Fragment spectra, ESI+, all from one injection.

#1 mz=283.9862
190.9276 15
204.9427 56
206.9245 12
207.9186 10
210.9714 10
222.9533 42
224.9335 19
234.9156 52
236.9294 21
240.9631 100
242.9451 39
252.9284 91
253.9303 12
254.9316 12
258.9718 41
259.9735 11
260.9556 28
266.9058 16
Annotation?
Likely inorganic or metal-containing ion. (p = 0.80). Observed at 7.9 min.

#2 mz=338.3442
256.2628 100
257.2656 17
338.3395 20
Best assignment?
Candidate ion formulas, none certain: C22H44NO+ 0.34. Observed at 13.9 min.

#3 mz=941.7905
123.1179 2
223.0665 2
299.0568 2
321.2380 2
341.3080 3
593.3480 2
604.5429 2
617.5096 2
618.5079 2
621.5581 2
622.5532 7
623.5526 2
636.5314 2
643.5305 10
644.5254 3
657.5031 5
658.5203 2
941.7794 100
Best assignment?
Low-mass fragments fit 123.1179 C9H15+. Observed at 12.1 min.

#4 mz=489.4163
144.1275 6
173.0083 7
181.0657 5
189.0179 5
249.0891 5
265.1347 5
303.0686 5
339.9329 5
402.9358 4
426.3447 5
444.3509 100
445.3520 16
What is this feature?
Candidate ion formulas, none certain: C29H53N4O2+ 0.09. Observed at 9.1 min.

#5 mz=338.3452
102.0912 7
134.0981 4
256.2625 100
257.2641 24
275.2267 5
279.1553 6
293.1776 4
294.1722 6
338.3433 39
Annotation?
[M+H]+ of C22H43NO; probably N-cyclohexylhexadecanamide, CCCCCCCCCCCCCCCC(=O)NC1CCCCC1 or a near isomer. A better scan would help confirm this. (p = 0.70). Observed at 13.8 min.
Chance of each structure for C22H43NO [M+H]+: N-cyclohexylhexadecanamide, CCCCCCCCCCCCCCCC(=O)NC1CCCCC1 (70%); something else (30%)
Fragment ions: 338.3433: C22H44NO+ precursor; 256.2625: C16H34NO+ loss of C6H10; 102.0912: C5H12NO+

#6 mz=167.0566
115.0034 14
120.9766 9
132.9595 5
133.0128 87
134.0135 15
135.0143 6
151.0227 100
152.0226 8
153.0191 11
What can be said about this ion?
Ion formula probably C5H11O6+. A better scan would help confirm this. (p = 0.79). Observed at 9.1 min.
Chance of each structure for C5H10O6 [M+H]+: Xylonic acid, O=C(O)C(O)C(O)C(O)CO (25%); Xylan,Birch, OC1OC(O)C(O)C(O)C1O (3%); something else (72%)
Fragment ions: 151.0227: C4H7O6+ loss of CH4; 133.0128: C4H5O5+ loss of CH6O; 115.0034: C4H3O4+ loss of CH8O2

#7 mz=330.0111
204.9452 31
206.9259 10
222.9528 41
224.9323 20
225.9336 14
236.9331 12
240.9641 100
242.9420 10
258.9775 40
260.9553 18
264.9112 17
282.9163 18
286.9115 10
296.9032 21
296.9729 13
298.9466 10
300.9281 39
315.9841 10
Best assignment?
Likely inorganic or metal-containing ion. (p = 0.80). Observed at 7.9 min.

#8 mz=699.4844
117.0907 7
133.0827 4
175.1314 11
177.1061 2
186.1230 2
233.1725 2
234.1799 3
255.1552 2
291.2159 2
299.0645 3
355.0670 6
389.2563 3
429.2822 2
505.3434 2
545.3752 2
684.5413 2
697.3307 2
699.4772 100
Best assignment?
Unknown. Observed at 13.3 min.

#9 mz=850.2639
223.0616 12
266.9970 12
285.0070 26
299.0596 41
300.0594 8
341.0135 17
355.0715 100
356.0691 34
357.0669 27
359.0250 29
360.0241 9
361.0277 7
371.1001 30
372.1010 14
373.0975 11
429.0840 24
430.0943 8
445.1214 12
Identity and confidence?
Likely siloxane background ion. (p = 0.95). Observed at 12.7 min.

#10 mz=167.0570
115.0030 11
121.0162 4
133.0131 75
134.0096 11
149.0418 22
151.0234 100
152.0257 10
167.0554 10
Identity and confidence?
Candidate ion formulas, none certain: C6H7N4O2+ 0.72. The first would be C6H6N4O2 as [M+H]+. Observed at 8.0 min.

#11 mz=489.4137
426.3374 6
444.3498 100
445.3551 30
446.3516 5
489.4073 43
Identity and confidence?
Candidate ion formulas, none certain: C28H57O6+ 0.41. Observed at 9.4 min.

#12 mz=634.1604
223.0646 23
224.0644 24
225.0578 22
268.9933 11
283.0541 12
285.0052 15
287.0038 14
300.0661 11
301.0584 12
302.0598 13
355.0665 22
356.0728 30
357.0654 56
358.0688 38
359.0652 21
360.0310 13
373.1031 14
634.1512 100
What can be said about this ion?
Candidate ion formulas, none certain: C25H32NO18+ 0.45. Observed at 12.3 min.

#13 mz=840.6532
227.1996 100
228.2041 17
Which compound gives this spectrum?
[M+NH4]+ of C44H86O13; probably CCCCCCCCCCCC(=O)OCCOCCOCCOCCOCCOCCOCCOCCOCCOCCOC(=O)CCCCCCCCCCC or a near isomer. (p = 0.79). Observed at 13.9 min.
Chance of each structure for C44H86O13 [M+NH4]+: CCCCCCCCCCCC(=O)OCCOCCOCCOCCOCCOCCOCCOCCOCCOCCOC(=O)CCCCCCCCCCC (79%); something else (21%)
Fragment ions: 227.1996: C14H27O2+

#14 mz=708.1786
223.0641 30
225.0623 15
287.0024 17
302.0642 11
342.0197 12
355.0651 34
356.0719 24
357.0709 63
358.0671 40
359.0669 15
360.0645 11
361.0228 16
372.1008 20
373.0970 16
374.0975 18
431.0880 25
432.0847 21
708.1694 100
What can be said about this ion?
Candidate ion formulas, none certain: C31H34NO18+ 0.18. Observed at 12.8 min.

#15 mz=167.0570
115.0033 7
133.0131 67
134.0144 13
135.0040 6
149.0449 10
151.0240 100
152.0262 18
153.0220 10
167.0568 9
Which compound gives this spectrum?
Candidate ion formulas, none certain: C6H7N4O2+ 0.57. The first would be C6H6N4O2 as [M+H]+. If C6H7N4O2+: fragments: 151.0240 C5H3N4O2+, 149.0449 C6H5N4O+. Observed at 8.1 min.

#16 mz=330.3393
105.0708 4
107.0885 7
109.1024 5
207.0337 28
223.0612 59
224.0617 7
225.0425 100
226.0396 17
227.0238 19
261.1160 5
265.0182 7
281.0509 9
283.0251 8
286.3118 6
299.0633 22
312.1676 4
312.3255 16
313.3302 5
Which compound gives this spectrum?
Ion formula probably C20H44NO2+. A better scan would help confirm this. Much of the strong signal is not assigned to this ion. Observed at 10.0 min.

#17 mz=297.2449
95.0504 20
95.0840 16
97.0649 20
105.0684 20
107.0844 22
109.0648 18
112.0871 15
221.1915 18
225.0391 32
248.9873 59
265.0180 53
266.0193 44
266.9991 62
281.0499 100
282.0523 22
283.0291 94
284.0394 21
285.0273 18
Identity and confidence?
No annotation. Observed at 10.8 min.

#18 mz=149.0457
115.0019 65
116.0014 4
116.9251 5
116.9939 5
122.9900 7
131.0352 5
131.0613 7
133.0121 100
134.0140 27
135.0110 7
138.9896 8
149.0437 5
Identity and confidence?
Ion formula probably C5H9O5+. Another ion of the same compound would help confirm this. (p = 0.63). Observed at 8.4 min.
Fragment ions: 149.0437: C5H9O5+ precursor; 133.0121: C4H5O5+ loss of CH4; 131.0352: C5H7O4+ loss of H2O; 115.0019: C4H3O4+ loss of CH6O

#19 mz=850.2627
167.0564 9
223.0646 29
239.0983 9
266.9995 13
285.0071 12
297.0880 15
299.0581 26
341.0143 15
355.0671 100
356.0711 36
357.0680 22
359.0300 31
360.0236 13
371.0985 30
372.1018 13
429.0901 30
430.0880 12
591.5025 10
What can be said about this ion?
Likely siloxane background ion. (p = 0.95). Observed at 13.3 min.

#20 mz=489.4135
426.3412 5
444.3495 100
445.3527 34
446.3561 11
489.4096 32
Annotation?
Candidate ion formulas, none certain: C28H57O6+ 0.36. Observed at 9.3 min.

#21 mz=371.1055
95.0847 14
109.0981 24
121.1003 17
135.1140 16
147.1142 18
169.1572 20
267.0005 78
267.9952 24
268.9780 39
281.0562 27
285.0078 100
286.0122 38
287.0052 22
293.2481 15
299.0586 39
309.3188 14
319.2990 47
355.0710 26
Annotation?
Unassigned. Observed at 11.6 min.

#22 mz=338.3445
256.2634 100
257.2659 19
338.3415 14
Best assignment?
[M+H]+ of C22H43NO; probably N-cyclohexylhexadecanamide, CCCCCCCCCCCCCCCC(=O)NC1CCCCC1 or a near isomer. (p = 0.74). Observed at 13.8 min.
Chance of each structure for C22H43NO [M+H]+: N-cyclohexylhexadecanamide, CCCCCCCCCCCCCCCC(=O)NC1CCCCC1 (74%); something else (26%)
Fragment ions: 338.3415: C22H44NO+ precursor; 256.2634: C16H34NO+ loss of C6H10

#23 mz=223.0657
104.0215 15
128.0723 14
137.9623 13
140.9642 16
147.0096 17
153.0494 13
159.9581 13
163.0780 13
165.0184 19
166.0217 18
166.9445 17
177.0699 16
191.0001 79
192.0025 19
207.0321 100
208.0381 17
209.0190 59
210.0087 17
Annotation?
Unknown. Observed at 8.2 min.

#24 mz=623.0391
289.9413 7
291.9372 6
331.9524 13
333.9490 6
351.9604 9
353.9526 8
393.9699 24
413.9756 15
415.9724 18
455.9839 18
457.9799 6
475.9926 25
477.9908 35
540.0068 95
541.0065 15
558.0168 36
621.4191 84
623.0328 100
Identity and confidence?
Likely inorganic or metal-containing ion. A better scan would help confirm this. (p = 0.65). Observed at 10.4 min.

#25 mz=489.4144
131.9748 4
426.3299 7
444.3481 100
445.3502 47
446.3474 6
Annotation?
Candidate ion formulas, none certain: C28H57O6+ 0.40. Observed at 9.1 min.

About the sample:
Instrument: maXis
Run type: standard
Material: viscosin
Study: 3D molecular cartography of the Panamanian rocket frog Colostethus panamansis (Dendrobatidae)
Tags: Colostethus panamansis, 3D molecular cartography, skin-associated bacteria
